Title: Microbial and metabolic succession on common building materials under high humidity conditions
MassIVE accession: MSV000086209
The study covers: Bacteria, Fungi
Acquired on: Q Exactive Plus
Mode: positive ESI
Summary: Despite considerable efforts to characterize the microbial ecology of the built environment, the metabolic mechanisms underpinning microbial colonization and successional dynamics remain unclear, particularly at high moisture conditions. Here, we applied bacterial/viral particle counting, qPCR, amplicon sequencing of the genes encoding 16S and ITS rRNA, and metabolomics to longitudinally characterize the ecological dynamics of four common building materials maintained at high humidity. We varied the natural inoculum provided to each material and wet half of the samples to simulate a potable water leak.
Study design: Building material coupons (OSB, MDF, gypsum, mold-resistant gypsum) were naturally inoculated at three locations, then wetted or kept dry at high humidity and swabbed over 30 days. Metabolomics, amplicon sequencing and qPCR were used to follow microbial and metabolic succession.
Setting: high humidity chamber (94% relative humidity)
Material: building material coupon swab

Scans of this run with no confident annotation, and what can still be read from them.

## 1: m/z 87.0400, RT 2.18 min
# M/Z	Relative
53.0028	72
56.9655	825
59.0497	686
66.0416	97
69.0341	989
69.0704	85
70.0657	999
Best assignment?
No confident formula. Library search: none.

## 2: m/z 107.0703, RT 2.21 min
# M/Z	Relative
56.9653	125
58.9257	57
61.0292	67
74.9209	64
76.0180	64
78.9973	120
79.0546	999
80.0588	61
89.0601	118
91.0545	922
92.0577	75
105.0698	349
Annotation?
The ion is C4H11O3+. This scan alone may not settle the call. Much of the strong signal is not assigned to this ion.

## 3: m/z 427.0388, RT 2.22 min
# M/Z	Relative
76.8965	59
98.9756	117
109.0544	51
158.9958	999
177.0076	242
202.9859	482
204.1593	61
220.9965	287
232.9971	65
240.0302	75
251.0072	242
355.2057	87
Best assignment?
Neutral losses: C6H8O6 to 251.0072. Ranked ion formulas (unconfirmed): C11H15N4O12S+ (78% of fragment height). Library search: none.

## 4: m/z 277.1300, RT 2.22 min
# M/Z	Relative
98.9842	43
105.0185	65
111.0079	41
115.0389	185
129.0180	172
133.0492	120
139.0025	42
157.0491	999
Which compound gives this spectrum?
Small ions: 115.0389 C5H7O3+, 105.0185 C3H5O4+. No confident formula. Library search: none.

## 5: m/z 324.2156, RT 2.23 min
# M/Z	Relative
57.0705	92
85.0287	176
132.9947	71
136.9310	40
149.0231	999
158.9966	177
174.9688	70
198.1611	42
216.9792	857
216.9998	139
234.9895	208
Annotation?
The ion is C18H30NO4+. Much of the strong signal is not assigned to this ion.

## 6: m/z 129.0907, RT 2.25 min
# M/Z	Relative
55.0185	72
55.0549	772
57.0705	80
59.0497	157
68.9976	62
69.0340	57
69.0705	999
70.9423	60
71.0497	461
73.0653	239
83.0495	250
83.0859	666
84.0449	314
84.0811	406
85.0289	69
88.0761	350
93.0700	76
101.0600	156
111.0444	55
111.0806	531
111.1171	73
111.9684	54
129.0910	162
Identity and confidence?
Neutral losses: H2O to 111.0806, CH2O2 to 83.0859, C2H6O to 83.0495, C2H4O2 to 69.0705. Small ions: 111.0806 C7H11O+, 101.0600 C5H9O2+, 88.0761 C4H10NO+, 85.0289 C4H5O2+, 84.0811 C5H10N+, 84.0449 C4H6NO+, 83.0859 C6H11+, 83.0495 C5H7O+, 73.0653 C4H9O+, 71.0497 C4H7O+, 69.0705 C5H9+, 69.0340 C4H5O+, 59.0497 C3H7O+, 57.0705 C4H9+, 55.0185 C3H3O+. No confident formula. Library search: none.

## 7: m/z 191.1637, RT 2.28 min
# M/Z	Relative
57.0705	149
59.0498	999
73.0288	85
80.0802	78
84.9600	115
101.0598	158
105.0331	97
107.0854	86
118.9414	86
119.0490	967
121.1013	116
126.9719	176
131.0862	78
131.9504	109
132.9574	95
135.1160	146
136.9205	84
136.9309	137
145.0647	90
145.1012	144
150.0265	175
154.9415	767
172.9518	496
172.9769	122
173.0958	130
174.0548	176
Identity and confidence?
Ion formula probably C10H23O3+. Much of the strong signal is not assigned to this ion.

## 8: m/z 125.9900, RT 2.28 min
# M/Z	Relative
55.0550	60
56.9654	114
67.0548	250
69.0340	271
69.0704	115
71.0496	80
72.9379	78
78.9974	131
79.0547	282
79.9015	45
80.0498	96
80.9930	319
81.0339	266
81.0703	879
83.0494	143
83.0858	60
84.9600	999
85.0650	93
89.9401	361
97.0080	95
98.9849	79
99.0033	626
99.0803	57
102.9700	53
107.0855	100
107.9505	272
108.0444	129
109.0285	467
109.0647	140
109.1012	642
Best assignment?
No confident formula. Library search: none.

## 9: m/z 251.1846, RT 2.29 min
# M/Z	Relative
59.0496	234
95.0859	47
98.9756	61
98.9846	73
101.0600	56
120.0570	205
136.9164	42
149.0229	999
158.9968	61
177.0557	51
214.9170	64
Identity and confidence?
Small ions: 59.0496 C3H7O+. No confident formula. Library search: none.

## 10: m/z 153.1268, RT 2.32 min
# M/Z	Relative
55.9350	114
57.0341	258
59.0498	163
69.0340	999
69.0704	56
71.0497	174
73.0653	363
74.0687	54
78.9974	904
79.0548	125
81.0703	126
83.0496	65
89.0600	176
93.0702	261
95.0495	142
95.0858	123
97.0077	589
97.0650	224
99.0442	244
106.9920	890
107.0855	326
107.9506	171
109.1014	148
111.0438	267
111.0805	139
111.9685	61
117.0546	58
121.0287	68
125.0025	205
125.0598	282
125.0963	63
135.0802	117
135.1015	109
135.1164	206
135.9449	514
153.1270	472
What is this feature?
Likely formula C10H16O ([M+H]+, ion C10H17O+).

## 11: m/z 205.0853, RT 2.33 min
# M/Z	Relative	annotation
57.0705	116	C4H9+
87.0443	184	C4H7O2+
113.9637	83
128.9506	44
141.9580	153
149.0229	999	C8H5O3+ (C4H8 lost)
159.9693	45
163.9400	117
Which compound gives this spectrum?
Likely Monobutyl phthalate, CCCCOC(=O)c1ccccc1C(=O)O (C12H14O4, [M+H-H2O]+). Class: Benzene and substituted derivatives.
Possible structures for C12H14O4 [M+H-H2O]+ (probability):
  0.75 Monobutyl phthalate, CCCCOC(=O)c1ccccc1C(=O)O
  0.25 something else

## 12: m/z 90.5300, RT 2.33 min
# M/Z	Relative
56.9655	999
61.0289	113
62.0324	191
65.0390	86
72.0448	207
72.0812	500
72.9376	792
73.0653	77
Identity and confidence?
No confident formula. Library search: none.

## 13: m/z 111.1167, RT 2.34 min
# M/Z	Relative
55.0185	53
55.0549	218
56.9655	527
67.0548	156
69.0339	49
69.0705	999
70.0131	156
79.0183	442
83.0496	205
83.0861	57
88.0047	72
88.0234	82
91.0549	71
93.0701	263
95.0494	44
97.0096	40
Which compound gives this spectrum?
Ion formula probably C8H15+. This scan alone may not settle the call.

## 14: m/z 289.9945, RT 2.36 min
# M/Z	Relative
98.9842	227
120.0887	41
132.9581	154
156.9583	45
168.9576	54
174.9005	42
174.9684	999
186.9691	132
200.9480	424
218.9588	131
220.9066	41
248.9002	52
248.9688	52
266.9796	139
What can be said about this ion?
Likely inorganic or metal-containing ion.

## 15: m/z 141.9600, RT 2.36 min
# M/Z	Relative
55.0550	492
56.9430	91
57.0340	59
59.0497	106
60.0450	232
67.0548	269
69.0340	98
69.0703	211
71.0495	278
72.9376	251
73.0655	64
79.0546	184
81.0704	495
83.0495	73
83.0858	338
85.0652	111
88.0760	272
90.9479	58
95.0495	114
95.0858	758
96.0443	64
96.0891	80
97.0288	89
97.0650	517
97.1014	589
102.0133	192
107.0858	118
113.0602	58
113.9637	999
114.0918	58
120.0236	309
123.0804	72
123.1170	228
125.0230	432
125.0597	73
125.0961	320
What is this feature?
No confident formula. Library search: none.

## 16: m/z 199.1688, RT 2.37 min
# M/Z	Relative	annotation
55.0548	78	C4H7+
69.0341	96	C4H5O+
69.0704	999	C5H9+
74.0969	185
83.0860	89	C6H11+
96.9612	80
106.9920	51
107.0855	56	C8H11+ (C4H12O2 lost)
111.1168	488	C8H15+ (C4H8O2 lost)
114.9714	59
128.9506	61
What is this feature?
Likely formula C12H22O2 ([M+H]+, ion C12H23O2+).
